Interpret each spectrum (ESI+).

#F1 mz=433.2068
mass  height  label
155.070  100
433.206  32  precursor
173.081  22  C8H13O4+
217.107  16  C10H17O5+
111.044  15  C6H7O2+
156.073  10
389.180  8  C18H29O9+ loss of C2H4O
83.050  7  C5H7O+
127.075  5  C7H11O2+
129.055  4  C6H9O3+
ID: Tentatively 1,4,7,14,17,20-hexaoxacyclohexacosane-8,13,21,26-tetrone, O=C1CCCCC(=O)OCCOCCOC(=O)CCCCC(=O)OCCOCCO1 (C20H32O10, [M+H]+). Confidence 0.67. RT 6.7 min.
Candidates for C20H32O10 [M+H]+, with the chance of each: 1,4,7,14,17,20-hexaoxacyclohexacosane-8,13,21,26-tetrone, O=C1CCCCC(=O)OCCOCCOC(=O)CCCCC(=O)OCCOCCO1 (67%); none of these (33%)

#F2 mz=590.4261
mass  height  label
89.060  100
133.086  69
291.231  35  C19H31O2+
121.065  27  C8H9O+
247.205  25  C17H27O+
85.102  21  C6H13+
177.112  19
165.091  18  C10H13O2+
87.045  14  C4H7O2+
573.400  12  C31H57O9+ loss of NH3
147.080  10  C10H11O+
292.235  8
447.258  7  C22H39O9+
209.117  7  C12H17O3+
574.401  6
248.209  6
335.258  6
149.096  5  C10H13O+
131.070  5  C6H11O3+
134.089  5
90.063  5
ID: Tentatively CCCCCCCCCc1ccc(OCCOCCOCCOCCOCCOCCOCCOCCO)cc1 or a related isomer (C31H56O9, [M+NH4]+). Confidence 0.52. RT 6.7 min.
Candidates for C31H56O9 [M+NH4]+, with the chance of each: CCCCCCCCCc1ccc(OCCOCCOCCOCCOCCOCCOCCOCCO)cc1 (30%); CCCCCCC(C)(C)c1ccc(OCCOCCOCCOCCOCCOCCOCCOCCO)cc1 (20%); none of these (50%)

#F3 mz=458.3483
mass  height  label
315.180  100  C16H27O6+
89.060  95
121.065  78  C8H9O+
133.086  69
165.091  54  C10H13O2+
85.102  31  C6H13+
441.320  22  C25H45O6+ loss of NH3
209.117  22  C12H17O3+
291.231  22
316.183  21
247.205  18  C17H27O+
177.112  12
147.080  10  C10H11O+
93.070  10  C7H9+
442.324  8
122.068  8
166.094  7
227.127  7  C12H19O4+
292.234  5
87.045  5  C4H7O2+
134.089  5
271.154  4  C14H23O5+
90.063  4
248.209  4
193.097  4
ID: Tentatively CCCCCCCCCc1ccc(OCCOCCOCCOCCOCCO)cc1 or a related isomer (C25H44O6, [M+NH4]+). Confidence 0.51. RT 6.7 min.
Candidates for C25H44O6 [M+NH4]+, with the chance of each: CCCCCCC(C)(C)c1ccc(OCCOCCOCCOCCOCCO)cc1 (28%); CCCCCCCCCc1ccc(OCCOCCOCCOCCOCCO)cc1 (14%); none of these (58%)

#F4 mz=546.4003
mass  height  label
89.060  100
133.086  74
121.065  37  C8H9O+
291.231  33  C19H31O2+
165.091  24  C10H13O2+
247.205  24  C17H27O+
85.102  24  C6H13+
177.112  22
403.232  20  C20H35O8+
529.373  19  C29H53O8+ loss of NH3
209.117  13  C12H17O3+
147.080  11  C10H11O+
87.045  11  C4H7O2+
530.376  9
335.258  8
292.235  8
248.208  6
149.096  6  C10H13O+
404.235  5
134.089  5
93.070  5  C7H9+
163.112  5  C11H15O+
90.063  4
135.080  4  C9H11O+
315.180  4  C16H27O6+
ID: Tentatively CCCCCCCCCc1ccc(OCCOCCOCCOCCOCCOCCOCCO)cc1 or a related isomer (C29H52O8, [M+NH4]+). Confidence 0.52. RT 6.8 min.
Candidates for C29H52O8 [M+NH4]+, with the chance of each: CCCCCCCCCc1ccc(OCCOCCOCCOCCOCCOCCOCCO)cc1 (22%); CCCCCCC(C)(C)c1ccc(OCCOCCOCCOCCOCCOCCOCCO)cc1 (18%); none of these (60%)

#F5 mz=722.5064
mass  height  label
89.060  100  C4H9O2+
133.086  69
291.231  26  C19H31O2+
87.045  24  C4H7O2+
103.076  23  C5H11O2+
177.112  20  C8H17O4+
121.065  20  C8H9O+
247.205  20  C17H27O+
85.102  17  C6H13+
147.080  14  C10H11O+
193.097  12
165.091  10  C10H13O2+
149.096  10  C10H13O+
155.070  10
131.070  9  C6H11O3+
135.080  7  C9H11O+
292.235  6
134.089  5
163.112  5  C11H15O+
175.098  5  C8H15O4+
335.257  5  C21H35O3+
147.101  5
90.063  5
447.346  4
248.209  4
ID: Tentatively CCCCCCCCCc1ccc(OCCOCCOCCOCCOCCOCCOCCOCCOCCOCCOCCO)cc1 or a related isomer (C37H68O12, [M+NH4]+). Likely class: Phenol ethers. Confidence 0.52. RT 6.8 min.
Candidates for C37H68O12 [M+NH4]+, with the chance of each: CCCCCCCCCc1ccc(OCCOCCOCCOCCOCCOCCOCCOCCOCCOCCOCCO)cc1 (34%); CCCCCCC(C)(C)c1ccc(OCCOCCOCCOCCOCCOCCOCCOCCOCCOCCOCCO)cc1 (9%); CCC(C)CCC(CC)c1ccc(OCCOCCOCCOCCOCCOCCOCCOCCOCCOCCOCCO)cc1 (4%); none of these (53%)

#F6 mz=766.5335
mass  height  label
155.070  100
89.060  91  C4H9O2+
133.086  58
193.097  40
103.076  37  C5H11O2+
173.081  32  C8H13O4+
217.107  26  C10H17O5+
111.044  25  C6H7O2+
87.045  24  C4H7O2+
291.231  20  C19H31O2+
247.205  18  C17H27O+
85.102  16  C6H13+
121.065  16  C8H9O+
177.112  16  C8H17O4+
208.102  13
83.050  9  C5H7O+
156.073  9
147.081  9  C10H11O+
389.180  9  C18H29O9+
194.101  9
165.091  9  C10H13O2+
147.101  8  C7H15O3+
129.055  7  C6H9O3+
131.070  7  C6H11O3+
149.096  7  C10H13O+
261.133  7  C12H21O6+
316.152  7
292.235  6
ID: Tentatively CCCCCCCCCc1ccc(OCCOCCOCCOCCOCCOCCOCCOCCOCCOCCOCCOCCO)cc1 or a related isomer (C39H72O13, [M+NH4]+). Confidence 0.51. RT 6.8 min.
Candidates for C39H72O13 [M+NH4]+, with the chance of each: CCCCCCCCCc1ccc(OCCOCCOCCOCCOCCOCCOCCOCCOCCOCCOCCOCCO)cc1 (23%); CCCCCCC(C)(C)c1ccc(OCCOCCOCCOCCOCCOCCOCCOCCOCCOCCOCCOCCO)cc1 (3%); none of these (74%)

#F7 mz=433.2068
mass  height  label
155.070  100
433.206  32  precursor
173.081  22  C8H13O4+
111.044  15  C6H7O2+
217.107  15  C10H17O5+
156.073  10
389.180  8  C18H29O9+ loss of C2H4O
83.050  7  C5H7O+
127.075  4  C7H11O2+
ID: Tentatively 1,4,7,14,17,20-hexaoxacyclohexacosane-8,13,21,26-tetrone, O=C1CCCCC(=O)OCCOCCOC(=O)CCCCC(=O)OCCOCCO1 (C20H32O10, [M+H]+). Confidence 0.67. RT 6.8 min.
Candidates for C20H32O10 [M+H]+, with the chance of each: 1,4,7,14,17,20-hexaoxacyclohexacosane-8,13,21,26-tetrone, O=C1CCCCC(=O)OCCOCCOC(=O)CCCCC(=O)OCCOCCO1 (67%); none of these (33%)

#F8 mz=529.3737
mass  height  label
89.060  100
133.086  62
121.065  47  C8H9O+
291.231  26  C19H31O2+
165.091  26  C10H13O2+
103.076  25  C5H11O2+
247.205  20  C17H27O+
85.102  20  C6H13+
147.080  13  C10H11O+
177.112  13
87.045  12  C4H7O2+
285.009  11
209.117  10  C12H17O3+
149.096  10  C10H13O+
135.081  7  C9H11O+
93.070  6  C7H9+
292.235  6
447.347  5  C28H47O4+ loss of CH6O4
134.089  5
403.232  5  C20H35O8+
248.209  5
147.101  5  C7H15O3+
163.112  4  C11H15O+
90.063  4
122.068  4
ID: Likely formula C29H52O8 ([M+H]+, ion C29H53O8+). Confidence 0.99. RT 6.8 min.
Candidates for C29H52O8 [M+H]+, with the chance of each: CCCCCCCCCc1ccc(OCCOCCOCCOCCOCCOCCOCCO)cc1 (22%); CCCCCCC(C)(C)c1ccc(OCCOCCOCCOCCOCCOCCOCCO)cc1 (15%); none of these (63%)

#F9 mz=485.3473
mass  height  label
89.060  100
121.065  64  C8H9O+
133.086  60
165.091  38  C10H13O2+
291.231  26  C19H31O2+
85.102  23  C6H13+
247.205  20  C17H27O+
177.112  14
359.206  14  C18H31O7+
209.117  13  C12H17O3+
147.080  13  C10H11O+
87.045  9  C4H7O2+
149.096  8  C10H13O+
93.070  8  C7H9+
122.068  6
103.076  6  C5H11O2+
292.235  6
135.080  6  C9H11O+
163.112  5  C11H15O+
134.089  5
166.094  5
248.209  4
90.063  4
315.180  4  C16H27O6+
ID: Tentatively CCCCCCCCCc1ccc(OCCOCCOCCOCCOCCOCCO)cc1 or a related isomer (C27H48O7, [M+H]+). Confidence 0.51. RT 6.8 min.
Candidates for C27H48O7 [M+H]+, with the chance of each: CCCCCCCCCc1ccc(OCCOCCOCCOCCOCCOCCO)cc1 (12%); CCCCCCC(C)(C)c1ccc(OCCOCCOCCOCCOCCOCCO)cc1 (12%); none of these (76%)

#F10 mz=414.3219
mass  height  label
271.154  100  C14H23O5+
121.065  82  C8H9O+
89.060  63
165.091  52  C10H13O2+
133.086  34
85.102  24  C6H13+
272.157  20
209.117  14  C12H17O3+
93.070  10  C7H9+
397.295  10  C23H41O5+ loss of NH3
177.112  9
122.068  8
291.231  8
147.080  8  C10H11O+
166.094  7
210.149  6  C12H20NO2+
247.205  5
119.086  5  C9H11+
183.102  5  C10H15O3+
128.071  4
ID: Likely formula C23H40O5 ([M+NH4]+, ion C23H44NO5+). Confidence 0.98. RT 6.9 min.
Candidates for C23H40O5 [M+NH4]+, with the chance of each: CCCCCCC(C)(C)c1ccc(OCCOCCOCCOCCO)cc1 (30%); none of these (70%)

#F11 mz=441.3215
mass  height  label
121.065  100  C8H9O+
89.060  97
133.086  59
165.091  49  C10H13O2+
315.180  31  C16H27O6+
85.102  23  C6H13+
209.117  18  C12H17O3+
291.231  14  C19H31O2+
147.080  14  C10H11O+
93.070  14  C7H9+
103.076  14  C5H11O2+
247.205  14  C17H27O+
122.068  10
98.097  10
219.174  9  C15H23O+
149.096  9  C10H13O+
177.112  8
142.948  7
166.095  6
87.045  6  C4H7O2+
135.080  6  C9H11O+
316.189  5
90.064  5
91.056  5
227.127  5  C12H19O4+
119.049  4  C8H7O+
ID: Tentatively CCCCCCCCCc1ccc(OCCOCCOCCOCCOCCO)cc1 or a related isomer (C25H44O6, [M+H]+). Confidence 0.51. RT 6.9 min.
Candidates for C25H44O6 [M+H]+, with the chance of each: CCCCCCC(C)(C)c1ccc(OCCOCCOCCOCCOCCO)cc1 (23%); CCCCCCCCCc1ccc(OCCOCCOCCOCCOCCO)cc1 (22%); none of these (55%)

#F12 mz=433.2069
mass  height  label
155.070  100
433.206  33  precursor
173.081  22  C8H13O4+
217.107  15  C10H17O5+
111.044  15  C6H7O2+
156.073  10
389.180  8  C18H29O9+ loss of C2H4O
83.050  7  C5H7O+
127.075  5  C7H11O2+
129.055  4  C6H9O3+
ID: Tentatively 1,4,7,14,17,20-hexaoxacyclohexacosane-8,13,21,26-tetrone, O=C1CCCCC(=O)OCCOCCOC(=O)CCCCC(=O)OCCOCCO1 (C20H32O10, [M+H]+). Confidence 0.67. RT 6.9 min.
Candidates for C20H32O10 [M+H]+, with the chance of each: 1,4,7,14,17,20-hexaoxacyclohexacosane-8,13,21,26-tetrone, O=C1CCCCC(=O)OCCOCCOC(=O)CCCCC(=O)OCCOCCO1 (67%); none of these (33%)

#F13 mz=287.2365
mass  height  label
287.236  100  precursor
198.115  72
201.164  41  C15H21+ loss of C5H10O
269.226  30  C20H29+ loss of H2O
95.086  12  C7H11+
109.101  12  C8H13+
247.205  11  C17H27O+ loss of C3H4
159.117  11  C12H15+
197.107  11
173.132  10  C13H17+
119.086  10  C9H11+
229.195  9  C17H25+ loss of C3H6O
145.101  9  C11H13+
107.086  9  C8H11+
133.101  9
161.132  9  C12H17+
270.229  8
81.070  8  C6H9+
121.101  8  C9H13+
147.117  8  C11H15+
183.104  7
243.211  7  C18H27+ loss of C2H4O
202.167  7
213.164  7  C16H21+ loss of C4H10O
180.080  7
187.148  6  C14H19+
171.014  6
271.205  6  C19H27O+ loss of CH4
ID: The ion is C20H31O+. Confidence 1.00. RT 6.9 min.

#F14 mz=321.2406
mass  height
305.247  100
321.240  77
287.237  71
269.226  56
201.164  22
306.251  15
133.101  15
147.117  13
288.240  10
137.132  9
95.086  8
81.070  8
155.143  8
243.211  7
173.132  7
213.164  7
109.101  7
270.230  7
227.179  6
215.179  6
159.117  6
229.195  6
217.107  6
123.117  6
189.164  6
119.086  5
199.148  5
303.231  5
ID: Best ion formula, uncertain: C18H34NaO3+. RT 6.9 min.

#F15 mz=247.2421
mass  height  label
229.195  100
247.245  85  precursor
121.101  63  C9H13+
124.087  60
135.117  60  C10H15+
95.086  51  C7H11+
107.086  45  C8H11+
81.070  44  C6H9+
149.132  44  C11H17+ loss of C7H14
93.070  39  C7H9+
109.101  37  C8H13+
163.148  27  C12H19+ loss of C6H12
230.198  25
173.133  24
123.117  24  C9H15+
119.086  20  C9H11+
177.164  18  C13H21+ loss of C5H10
133.101  16
137.133  15  C10H17+
159.119  13
79.055  13  C6H7+
105.071  12
187.148  12
145.101  12
147.119  12
83.086  11  C6H11+
191.179  10  C14H23+ loss of C4H8
122.105  9
ID: The ion is C18H31+. Confidence 0.92. RT 6.9 min.

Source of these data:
Organism: Homo sapiens
MS platform: Q Exactive
Study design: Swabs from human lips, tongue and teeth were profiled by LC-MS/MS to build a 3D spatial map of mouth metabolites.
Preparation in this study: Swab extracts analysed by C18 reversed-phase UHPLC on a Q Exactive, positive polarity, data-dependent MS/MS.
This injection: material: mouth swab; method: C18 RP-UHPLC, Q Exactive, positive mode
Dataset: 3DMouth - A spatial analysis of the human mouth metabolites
